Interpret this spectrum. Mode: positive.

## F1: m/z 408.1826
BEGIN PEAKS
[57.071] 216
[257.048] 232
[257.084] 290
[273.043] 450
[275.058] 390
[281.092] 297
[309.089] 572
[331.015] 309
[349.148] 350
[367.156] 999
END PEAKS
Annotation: Unknown. Observed at 736 s.

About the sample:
Source given for the study: cereal vinegar sediment (food)
MS platform: Q Exactive HF-X
Preparation in this study: 100 mg sediment extracted with 80% methanol containing 2-chlorophenylalanine, bead grinding, ultrasonication, centrifugation, 0.22 um filtration. Vanquish UHPLC, HSS T3 column, Q Exactive HF-X, positive mode, DDA HCD.
Study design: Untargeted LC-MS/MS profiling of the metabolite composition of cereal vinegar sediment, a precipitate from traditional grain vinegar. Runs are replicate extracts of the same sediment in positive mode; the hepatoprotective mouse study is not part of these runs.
Material: cereal vinegar sediment
Method: positive mode, HSS T3, Q Exactive HF-X
Extract: 80% methanol
Study: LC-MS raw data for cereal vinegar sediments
